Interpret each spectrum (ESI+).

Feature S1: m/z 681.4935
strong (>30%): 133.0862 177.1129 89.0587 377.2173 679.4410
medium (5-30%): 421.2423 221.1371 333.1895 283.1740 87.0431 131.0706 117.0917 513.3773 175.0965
Ranked ion formulas (unconfirmed): C39H69O9+, score 0.55. If right, neutral C39H68O9, [M+H]+. If C39H69O9+: fragment formulas: 513.3773 C29H53O7+, 421.2423 C20H37O9+, 377.2173 C18H33O8+, 333.1895 C16H29O7+, 283.1740 C12H27O7+, 175.0965 C8H15O4+, 131.0706 C6H11O3+, 117.0917 C6H13O2+, 87.0431 C4H7O2+. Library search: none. It comes off at 8.1 min.

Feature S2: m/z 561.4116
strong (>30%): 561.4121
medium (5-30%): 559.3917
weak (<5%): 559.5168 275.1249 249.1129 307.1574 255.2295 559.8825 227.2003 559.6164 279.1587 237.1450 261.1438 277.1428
Tentative composition C32H58NaO6+. Another ion of the same compound would help confirm this. It comes off at 8.9 min.

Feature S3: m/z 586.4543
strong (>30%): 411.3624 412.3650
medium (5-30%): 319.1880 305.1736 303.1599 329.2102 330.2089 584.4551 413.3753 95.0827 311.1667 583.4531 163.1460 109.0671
Tentative composition C37H61O5+. What was isolated is the M+1 isotope of that ion. It comes off at 8.9 min.

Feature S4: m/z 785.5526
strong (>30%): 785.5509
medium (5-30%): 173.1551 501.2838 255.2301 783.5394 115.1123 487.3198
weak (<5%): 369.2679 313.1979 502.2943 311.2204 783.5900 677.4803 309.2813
Low-mass fragments fit 115.1123 C7H15O+. Formula: undetermined. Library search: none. It comes off at 9.4 min.

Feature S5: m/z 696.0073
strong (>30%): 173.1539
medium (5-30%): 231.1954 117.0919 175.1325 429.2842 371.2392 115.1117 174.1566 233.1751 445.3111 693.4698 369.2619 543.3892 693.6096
Low-mass fragments fit 117.0919 C6H13O2+. Formula: undetermined. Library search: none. It comes off at 8.9 min.

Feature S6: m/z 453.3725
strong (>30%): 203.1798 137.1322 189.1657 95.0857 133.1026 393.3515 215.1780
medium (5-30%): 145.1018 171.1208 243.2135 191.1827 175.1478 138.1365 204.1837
Ion formula C31H49O2+; adduct and structure open. A better scan would help confirm this. It comes off at 8.9 min.
Peak assignments: 393.3515 C29H45+ (loss of C2H4O2) | 203.1798 C15H23+ | 175.1478 C13H19+ | 145.1018 C11H13+ | 137.1322 C10H17+ | 95.0857 C7H11+

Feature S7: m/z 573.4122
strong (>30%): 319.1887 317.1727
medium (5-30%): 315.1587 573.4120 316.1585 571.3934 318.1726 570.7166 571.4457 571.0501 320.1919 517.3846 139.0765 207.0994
Likely formula C33H58O6 ([M+Na]+, ion C33H58NaO6+). A better scan would help confirm this. It comes off at 8.7 min.
Peak assignments: 573.4120 C33H58NaO6+ precursor | 517.3846 C30H54NaO5+ (loss of C3H4O) | 317.1727 C17H26NaO4+ | 207.0994 C10H16NaO3+

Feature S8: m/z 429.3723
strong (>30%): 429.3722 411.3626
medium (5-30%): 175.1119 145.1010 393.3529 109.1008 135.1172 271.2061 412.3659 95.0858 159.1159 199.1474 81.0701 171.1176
Likely formula C29H48O2 ([M+H]+, ion C29H49O2+). Class: Steroids and steroid derivatives. It comes off at 8.5 min.
Structure candidates for C29H48O2 [M+H]+, most likely first: CCC(CCC(C)C1CCC2C3C(=O)C=C4CC(O)CCC4(C)C3CCC12C)C(C)C 22% | Stigmastane-3,6-dione, CCC(CCC(C)C1CCC2C3CC(=O)C4CC(=O)CCC4(C)C3CCC12C)C(C)C 18% | other 60%
Peak assignments: 429.3722 C29H49O2+ precursor | 411.3626 C29H47O+ (loss of H2O) | 393.3529 C29H45+ (loss of 2 H2O) | 271.2061 C19H27O+ | 199.1474 C15H19+ | 175.1119 C12H15O+ | 171.1176 C13H15+ | 159.1159 C12H15+ | 145.1010 C11H13+ | 135.1172 C10H15+ | 109.1008 C8H13+ | 95.0858 C7H11+ | 81.0701 C6H9+

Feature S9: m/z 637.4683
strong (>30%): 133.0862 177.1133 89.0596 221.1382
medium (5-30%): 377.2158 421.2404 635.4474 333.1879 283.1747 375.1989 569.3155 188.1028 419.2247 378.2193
Low-mass fragments fit 133.0862 C6H13O3+, 89.0596 C4H9O2+. Formula: undetermined. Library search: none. It comes off at 8.1 min.

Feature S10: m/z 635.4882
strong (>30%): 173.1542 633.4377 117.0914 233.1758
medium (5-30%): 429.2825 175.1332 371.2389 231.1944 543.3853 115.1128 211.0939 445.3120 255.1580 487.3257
Tentative composition C38H67O7+. A better scan would help confirm this. It comes off at 8.6 min.
Peak assignments: 429.2825 C23H41O7+ | 255.1580 C14H23O4+ | 233.1758 C12H25O4+ | 231.1944 C13H27O3+ | 175.1332 C9H19O3+ | 173.1542 C10H21O2+ | 117.0914 C6H13O2+ | 115.1128 C7H15O+

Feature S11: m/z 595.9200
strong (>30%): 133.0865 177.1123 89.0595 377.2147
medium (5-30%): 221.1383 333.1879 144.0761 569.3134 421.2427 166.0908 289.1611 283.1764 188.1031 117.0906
Low-mass fragments fit 144.0761 C5H10N3O2+, 133.0865 C6H13O3+, 89.0595 C4H9O2+. Formula: undetermined. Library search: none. It comes off at 8.1 min.

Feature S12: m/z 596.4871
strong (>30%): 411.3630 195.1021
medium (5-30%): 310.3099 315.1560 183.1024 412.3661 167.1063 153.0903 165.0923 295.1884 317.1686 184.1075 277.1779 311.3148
Ion formula C35H66NO6+; adduct and structure open. A better scan would help confirm this. It comes off at 9.0 min.

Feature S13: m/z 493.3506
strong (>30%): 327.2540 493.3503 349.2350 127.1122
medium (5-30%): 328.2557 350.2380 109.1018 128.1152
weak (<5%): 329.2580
Tentative composition C27H50NaO6+. It comes off at 8.7 min.
Peak assignments: 493.3503 C27H50NaO6+ precursor | 349.2350 C19H34NaO4+ | 327.2540 C19H35O4+ | 127.1122 C8H15O+ | 109.1018 C8H13+

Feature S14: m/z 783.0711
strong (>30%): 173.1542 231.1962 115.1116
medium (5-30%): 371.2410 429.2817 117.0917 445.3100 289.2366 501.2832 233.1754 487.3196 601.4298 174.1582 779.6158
Low-mass fragments fit 173.1542 C10H21O2+, 117.0917 C6H13O2+. Formula: undetermined. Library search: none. It comes off at 9.4 min.

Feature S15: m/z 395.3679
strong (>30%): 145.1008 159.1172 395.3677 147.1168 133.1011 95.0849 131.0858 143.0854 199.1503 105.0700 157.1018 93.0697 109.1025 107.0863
Tentative composition C29H47+. Class: Steroids and steroid derivatives. It comes off at 8.4 min.
Structure candidates, most likely first: Ikshusterol, CCC(CCC(C)C1CCC2C3C(O)C=C4CC(O)CCC4(C)C3CCC12C)C(C)C as [M+H-2H2O]+ 19% | Stigmast-4-ene-3,6-diol, CCC(CCC(C)C1CCC2C3CC(O)C4=CC(O)CCC4(C)C3CCC12C)C(C)C as [M+H-2H2O]+ 4% | CCC(CCC(C)C1CCC2C3C=CC4=CC=CCC4(C)C3CCC12C)C(C)C as [M+H]+ 4% | other 73%
Peak assignments: 395.3677 C29H47+ precursor | 159.1172 C12H15+ | 157.1018 C12H13+ | 147.1168 C11H15+ | 145.1008 C11H13+ | 143.0854 C11H11+ | 133.1011 C10H13+ | 131.0858 C10H11+ | 107.0863 C8H11+ | 105.0700 C8H9+ | 95.0849 C7H11+ | 93.0697 C7H9+

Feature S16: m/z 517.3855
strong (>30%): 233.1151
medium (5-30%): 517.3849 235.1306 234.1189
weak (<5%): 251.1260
Likely formula C30H54O5 ([M+Na]+, ion C30H54NaO5+). It comes off at 8.7 min.
Peak assignments: 517.3849 C30H54NaO5+ precursor | 251.1260 C12H20NaO4+ | 235.1306 C12H20NaO3+ | 233.1151 C12H18NaO3+

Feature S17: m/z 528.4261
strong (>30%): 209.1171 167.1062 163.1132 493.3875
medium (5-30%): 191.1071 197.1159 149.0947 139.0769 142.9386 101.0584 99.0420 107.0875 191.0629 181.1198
Tentative composition C30H58NO6+. A better scan would help confirm this. It comes off at 8.5 min.
Peak assignments: 493.3875 C30H53O5+ (loss of H2O + NH3) | 209.1171 C12H17O3+ | 191.1071 C12H15O2+ | 167.1062 C10H15O2+

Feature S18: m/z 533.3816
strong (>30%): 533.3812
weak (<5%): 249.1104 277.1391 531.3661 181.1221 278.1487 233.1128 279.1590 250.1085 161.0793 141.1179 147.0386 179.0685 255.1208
Ion formula C30H54NaO6+; adduct and structure open. Another ion of the same compound would help confirm this. It comes off at 8.4 min.

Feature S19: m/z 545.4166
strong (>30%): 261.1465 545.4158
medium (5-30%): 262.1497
Likely formula C32H58O5 ([M+Na]+, ion C32H58NaO5+). It comes off at 8.8 min.
Structure candidates for C32H58O5 [M+Na]+, most likely first: CCCCCCCCCCCCCCCCCC(=O)OC1CCC(C)C23OC(C)C(CC(O)C12C)C3O (in silico) 4% | CCCCCCCCCCCCCCCCCC(=O)OC1CCC(O)C2CC(=O)OC(C)CCCCC12 (in silico) 3% | CCCCCCCCCCCCCCCCCOC1OC2OC3(C)CCC4C(C)CCC(C1C)C24OO3 (in silico) 3% | other 90%
Peak assignments: 545.4158 C32H58NaO5+ precursor | 261.1465 C14H22NaO3+

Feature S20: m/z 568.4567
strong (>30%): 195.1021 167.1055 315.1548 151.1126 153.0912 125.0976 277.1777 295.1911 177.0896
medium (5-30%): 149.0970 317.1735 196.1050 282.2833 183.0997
Tentative composition C33H62NO6+. A better scan would help confirm this. It comes off at 8.6 min.

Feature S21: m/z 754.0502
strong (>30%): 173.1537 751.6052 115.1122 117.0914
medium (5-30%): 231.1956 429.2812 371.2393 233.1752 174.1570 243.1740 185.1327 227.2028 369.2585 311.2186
Low-mass fragments fit 117.0914 C6H13O2+, 115.1122 C7H15O+. Formula: undetermined. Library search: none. It comes off at 9.3 min.

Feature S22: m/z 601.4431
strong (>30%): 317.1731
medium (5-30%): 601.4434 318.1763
Tentative composition C37H61O6+. A better scan would help confirm this. It comes off at 9.0 min.
Peak assignments: 601.4434 C37H61O6+ precursor | 317.1731 C19H25O4+

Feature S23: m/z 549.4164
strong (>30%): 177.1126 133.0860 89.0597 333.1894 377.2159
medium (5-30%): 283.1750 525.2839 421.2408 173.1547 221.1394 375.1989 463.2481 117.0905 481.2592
Tentative composition C33H57O6+. A better scan would help confirm this. It comes off at 8.2 min.
Peak assignments: 173.1547 C10H21O2+ | 117.0905 C6H13O2+

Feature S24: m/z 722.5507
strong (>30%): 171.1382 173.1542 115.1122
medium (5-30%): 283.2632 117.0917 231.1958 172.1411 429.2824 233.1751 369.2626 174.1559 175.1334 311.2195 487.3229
Low-mass fragments fit 173.1542 C10H21O2+, 117.0917 C6H13O2+, 115.1122 C7H15O+. Ranked ion formulas (unconfirmed): C37H76N3O10+, score 0.09. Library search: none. It comes off at 9.1 min.

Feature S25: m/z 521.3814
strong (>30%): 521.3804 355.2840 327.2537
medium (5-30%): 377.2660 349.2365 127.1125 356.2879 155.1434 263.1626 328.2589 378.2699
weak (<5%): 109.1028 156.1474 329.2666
Tentative composition C29H54NaO6+. It comes off at 9.1 min.
Peak assignments: 521.3804 C29H54NaO6+ precursor | 377.2660 C21H38NaO4+ | 349.2365 C19H34NaO4+ | 327.2537 C19H35O4+ | 155.1434 C10H19O+ | 127.1125 C8H15O+

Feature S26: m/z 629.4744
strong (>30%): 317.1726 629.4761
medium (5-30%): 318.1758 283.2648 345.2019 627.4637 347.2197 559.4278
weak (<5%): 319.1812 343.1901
Tentative composition C37H66NaO6+. Another ion of the same compound would help confirm this. It comes off at 9.4 min.
Peak assignments: 629.4761 C37H66NaO6+ precursor | 345.2019 C19H30NaO4+ | 317.1726 C17H26NaO4+ | 283.2648 C18H35O2+

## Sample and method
Sample origin: Homo sapiens
Acquired on: maXis
Material: face skin swab
Side: Left
Clinical group: transplant recipients, chronic illness
Extract: methanol 100%
Treatment: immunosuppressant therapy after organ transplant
Time: lab visit
Method: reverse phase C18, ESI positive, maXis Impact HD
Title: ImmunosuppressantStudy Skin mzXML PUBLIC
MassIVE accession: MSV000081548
